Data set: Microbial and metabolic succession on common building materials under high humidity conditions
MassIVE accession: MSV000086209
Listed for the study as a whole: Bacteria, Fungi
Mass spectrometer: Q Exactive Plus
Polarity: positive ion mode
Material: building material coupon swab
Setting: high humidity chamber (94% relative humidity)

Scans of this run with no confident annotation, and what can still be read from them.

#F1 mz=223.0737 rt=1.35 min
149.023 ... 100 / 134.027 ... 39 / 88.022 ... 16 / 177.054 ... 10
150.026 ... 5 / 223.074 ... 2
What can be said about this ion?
Composition C7H15N2O4S+; not identified further. A better scan would help confirm this. Some main peaks are unassigned, so the spectrum may be mixed.

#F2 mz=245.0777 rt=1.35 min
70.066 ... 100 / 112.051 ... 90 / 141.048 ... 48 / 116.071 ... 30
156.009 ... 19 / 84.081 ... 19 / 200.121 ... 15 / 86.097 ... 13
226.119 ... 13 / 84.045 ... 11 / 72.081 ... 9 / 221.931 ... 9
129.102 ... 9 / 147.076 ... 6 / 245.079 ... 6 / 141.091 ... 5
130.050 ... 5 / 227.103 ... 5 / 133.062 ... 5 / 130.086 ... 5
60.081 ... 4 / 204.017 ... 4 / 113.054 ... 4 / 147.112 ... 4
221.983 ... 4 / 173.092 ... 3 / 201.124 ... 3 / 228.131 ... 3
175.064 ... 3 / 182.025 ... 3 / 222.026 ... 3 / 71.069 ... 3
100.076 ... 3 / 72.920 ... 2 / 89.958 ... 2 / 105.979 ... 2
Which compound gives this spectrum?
By mass alone: 147.076 C5H11N2O3+, 116.071 C5H10NO2+, 112.051 C4H6N3O+, 86.097 C5H12N+, 84.081 C5H10N+, 84.045 C4H6NO+, 72.081 C4H10N+, 70.066 C4H8N+. Often a marker: 84.081 (lysine or pipecolate immonium), 70.066 (proline immonium); isomers are possible.

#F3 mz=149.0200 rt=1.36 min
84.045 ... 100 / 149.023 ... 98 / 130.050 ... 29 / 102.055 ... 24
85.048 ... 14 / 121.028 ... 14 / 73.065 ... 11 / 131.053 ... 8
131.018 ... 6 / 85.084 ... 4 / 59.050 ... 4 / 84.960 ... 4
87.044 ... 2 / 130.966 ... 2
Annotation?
Unassigned.

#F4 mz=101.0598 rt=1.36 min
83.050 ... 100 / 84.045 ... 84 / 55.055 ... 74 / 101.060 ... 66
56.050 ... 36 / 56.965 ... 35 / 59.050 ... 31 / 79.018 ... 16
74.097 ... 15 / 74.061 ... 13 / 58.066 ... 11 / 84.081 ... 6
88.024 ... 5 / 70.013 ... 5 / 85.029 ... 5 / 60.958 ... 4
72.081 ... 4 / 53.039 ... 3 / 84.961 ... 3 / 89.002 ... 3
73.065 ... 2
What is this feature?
Precursor loses H2O to 83.050, C2H2O to 59.050, CH2O2 to 55.055. Composition C5H9O2+; not identified further. A better scan would help confirm this.

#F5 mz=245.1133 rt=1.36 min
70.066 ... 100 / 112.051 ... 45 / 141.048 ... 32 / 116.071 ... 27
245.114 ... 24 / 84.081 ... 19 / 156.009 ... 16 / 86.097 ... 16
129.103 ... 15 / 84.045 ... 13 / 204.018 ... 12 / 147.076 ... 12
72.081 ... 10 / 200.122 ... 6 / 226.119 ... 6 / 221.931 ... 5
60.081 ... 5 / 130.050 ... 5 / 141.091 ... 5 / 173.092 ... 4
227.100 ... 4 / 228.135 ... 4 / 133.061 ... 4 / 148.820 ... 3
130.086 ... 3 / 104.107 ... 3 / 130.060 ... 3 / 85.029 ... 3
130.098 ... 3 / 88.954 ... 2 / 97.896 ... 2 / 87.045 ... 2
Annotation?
Precursor loses C5H7NO3 to 116.071. C10H17N2O5+; most likely C10H16N2O5 as [M+H]+. No structure assigned. A better scan would help confirm this. Confidence 0.81.
Structure candidates for C10H16N2O5 [M+H]+, most likely first: Prolylglutamic acid, O=C(O)CCC(NC(=O)C1CCCN1)C(=O)O 0.50; other 0.50

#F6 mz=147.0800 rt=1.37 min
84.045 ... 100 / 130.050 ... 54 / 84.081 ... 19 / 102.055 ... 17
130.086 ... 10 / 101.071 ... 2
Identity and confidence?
By mass alone: 84.081 C5H10N+. Often a marker: 84.081 (lysine or pipecolate immonium); isomers are possible.

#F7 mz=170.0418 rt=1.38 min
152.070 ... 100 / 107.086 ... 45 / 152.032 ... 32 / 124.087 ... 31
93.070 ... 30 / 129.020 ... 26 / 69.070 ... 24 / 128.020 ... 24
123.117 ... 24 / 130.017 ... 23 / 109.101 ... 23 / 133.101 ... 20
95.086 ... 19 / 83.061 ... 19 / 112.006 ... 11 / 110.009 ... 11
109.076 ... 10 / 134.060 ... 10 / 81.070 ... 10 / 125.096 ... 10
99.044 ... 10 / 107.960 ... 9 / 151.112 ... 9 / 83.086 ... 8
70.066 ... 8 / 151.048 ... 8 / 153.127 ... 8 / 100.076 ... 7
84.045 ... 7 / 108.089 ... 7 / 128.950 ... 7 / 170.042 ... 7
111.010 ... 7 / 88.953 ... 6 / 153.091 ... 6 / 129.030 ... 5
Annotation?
Precursor loses H2O to 152.032. Composition C5H9NNaO4+; not identified further. This ion alone may not settle the call. Some main peaks are unassigned, so the spectrum may be mixed.

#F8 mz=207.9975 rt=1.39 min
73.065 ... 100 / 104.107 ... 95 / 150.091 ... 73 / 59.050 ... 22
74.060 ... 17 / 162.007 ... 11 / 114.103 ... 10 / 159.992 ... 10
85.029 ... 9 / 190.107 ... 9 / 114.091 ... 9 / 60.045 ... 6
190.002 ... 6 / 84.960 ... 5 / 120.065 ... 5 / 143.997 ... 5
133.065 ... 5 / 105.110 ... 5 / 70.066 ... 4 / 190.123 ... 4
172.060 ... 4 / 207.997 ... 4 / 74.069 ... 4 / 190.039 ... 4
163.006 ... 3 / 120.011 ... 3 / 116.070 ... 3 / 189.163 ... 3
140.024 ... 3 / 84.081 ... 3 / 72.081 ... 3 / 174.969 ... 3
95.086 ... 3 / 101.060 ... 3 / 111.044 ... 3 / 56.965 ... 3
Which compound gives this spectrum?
Unknown.

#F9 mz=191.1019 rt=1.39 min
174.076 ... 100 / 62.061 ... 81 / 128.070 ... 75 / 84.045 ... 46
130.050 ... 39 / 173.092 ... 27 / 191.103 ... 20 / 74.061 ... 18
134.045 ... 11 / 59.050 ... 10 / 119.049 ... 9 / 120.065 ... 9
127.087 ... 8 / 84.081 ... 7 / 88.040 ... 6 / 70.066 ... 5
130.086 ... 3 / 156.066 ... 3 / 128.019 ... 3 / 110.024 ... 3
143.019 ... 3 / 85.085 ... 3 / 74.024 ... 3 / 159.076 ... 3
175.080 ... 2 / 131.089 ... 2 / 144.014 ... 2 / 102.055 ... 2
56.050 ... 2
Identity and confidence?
Precursor loses NH3 to 174.076, H2O to 173.092, C5H7NO3 to 62.061. Main product ions: 174.076 C7H12NO4+, 128.070 C6H10NO2+, 84.045 C4H6NO+, 62.061 C2H8NO+. [M+H]+ of C7H14N2O4; best candidate, uncertain: n5-(2-hydroxyethyl)-l-glutamine, NC(CCC(=O)NCCO)C(=O)O. Confidence 0.62.
Structure candidates for C7H14N2O4 [M+H]+, most likely first: n5-(2-hydroxyethyl)-l-glutamine, NC(CCC(=O)NCCO)C(=O)O 0.62; 2-amino-5-(2-aminoethoxy)-5-oxopentanoic acid, NCCOC(=O)CCC(N)C(=O)O 0.12; other 0.26

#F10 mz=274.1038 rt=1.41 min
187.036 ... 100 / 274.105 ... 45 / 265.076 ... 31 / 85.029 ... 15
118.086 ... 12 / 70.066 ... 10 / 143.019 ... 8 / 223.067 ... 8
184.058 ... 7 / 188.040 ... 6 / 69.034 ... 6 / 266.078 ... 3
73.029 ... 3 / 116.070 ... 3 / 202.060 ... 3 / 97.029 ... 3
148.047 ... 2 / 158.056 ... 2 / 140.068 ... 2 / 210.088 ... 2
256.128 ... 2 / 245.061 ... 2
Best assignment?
Ion formula probably C13H17NNaO4+. A better scan would help confirm this. Confidence 0.72.
Structure candidates for C13H17NO4 [M+Na]+, most likely first: 2-hydroxy-3-methoxy-5-(morpholin-4-ylmethyl)benzaldehyde, COc1cc(CN2CCOCC2)cc(C=O)c1O 0.12; other 0.88

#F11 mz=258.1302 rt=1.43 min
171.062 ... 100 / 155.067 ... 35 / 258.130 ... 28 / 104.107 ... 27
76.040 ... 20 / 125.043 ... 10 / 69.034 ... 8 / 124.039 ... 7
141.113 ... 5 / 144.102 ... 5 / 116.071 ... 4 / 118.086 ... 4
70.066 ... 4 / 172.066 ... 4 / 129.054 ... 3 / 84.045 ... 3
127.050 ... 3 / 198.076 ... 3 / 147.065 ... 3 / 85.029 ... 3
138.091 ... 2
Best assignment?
By mass alone: 104.107 C5H14NO+, 76.040 C2H6NO2+. Often a marker: 104.107 (choline); isomers are possible.

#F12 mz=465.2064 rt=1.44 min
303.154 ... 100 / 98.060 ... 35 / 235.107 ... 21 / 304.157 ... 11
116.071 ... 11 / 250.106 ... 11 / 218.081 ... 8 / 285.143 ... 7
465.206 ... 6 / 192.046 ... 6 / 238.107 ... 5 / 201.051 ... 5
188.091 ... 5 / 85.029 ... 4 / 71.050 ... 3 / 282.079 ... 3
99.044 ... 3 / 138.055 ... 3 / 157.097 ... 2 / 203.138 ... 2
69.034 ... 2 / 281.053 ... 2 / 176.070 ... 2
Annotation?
Precursor loses C6H10O5 to 303.154. Main product ions: 303.154 C13H23N2O6+, 235.107 C12H15N2O3+, 116.071 C5H10NO2+, 98.060 C5H8NO+. Tentatively COC1=C(NC(CCC(N)=O)COC2OC(CO)C(O)C(O)C2O)CC(O)(CO)CC1=O or a related isomer (C19H32N2O11, [M+H]+). Confidence 0.52.
Structure candidates for C19H32N2O11 [M+H]+, most likely first: COC1=C(NC(CCC(N)=O)COC2OC(CO)C(O)C(O)C2O)CC(O)(CO)CC1=O 0.26; COC1=C(NC(CCC(N)=O)COC2C(CO)OC(O)C(O)C2O)CC(O)(CO)CC1=O 0.13; other 0.61

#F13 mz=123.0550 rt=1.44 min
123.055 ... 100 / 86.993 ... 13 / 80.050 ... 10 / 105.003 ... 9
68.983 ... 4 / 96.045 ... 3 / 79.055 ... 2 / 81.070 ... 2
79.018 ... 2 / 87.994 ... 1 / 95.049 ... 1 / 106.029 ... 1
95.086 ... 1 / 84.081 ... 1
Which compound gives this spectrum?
Precursor loses HCN to 96.045, HNCO to 80.050. Assigned ions: 96.045 C5H6NO+, 80.050 C5H6N+. Composition C6H7N2O+; not identified further.

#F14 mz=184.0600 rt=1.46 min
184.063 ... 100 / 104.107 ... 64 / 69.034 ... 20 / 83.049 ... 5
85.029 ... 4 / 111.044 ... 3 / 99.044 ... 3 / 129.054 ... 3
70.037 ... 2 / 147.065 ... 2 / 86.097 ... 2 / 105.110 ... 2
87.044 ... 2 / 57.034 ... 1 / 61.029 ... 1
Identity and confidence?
By mass alone: 111.044 C6H7O2+, 85.029 C4H5O2+, 83.049 C5H7O+, 69.034 C4H5O+.

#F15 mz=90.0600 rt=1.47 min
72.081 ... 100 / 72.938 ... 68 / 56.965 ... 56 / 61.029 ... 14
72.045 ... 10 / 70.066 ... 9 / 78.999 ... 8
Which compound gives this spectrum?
No confident match or formula.

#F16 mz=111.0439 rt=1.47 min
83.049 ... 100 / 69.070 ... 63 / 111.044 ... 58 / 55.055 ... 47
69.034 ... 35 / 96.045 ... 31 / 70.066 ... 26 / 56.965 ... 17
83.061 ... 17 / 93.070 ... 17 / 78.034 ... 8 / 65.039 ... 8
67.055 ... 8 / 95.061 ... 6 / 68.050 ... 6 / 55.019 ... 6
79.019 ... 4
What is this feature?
Precursor loses CO to 83.049, C2H2O to 69.034. By mass alone: 83.049 C5H7O+, 69.034 C4H5O+, 67.055 C5H7+, 65.039 C5H5+, 55.055 C4H7+, 55.019 C3H3O+.
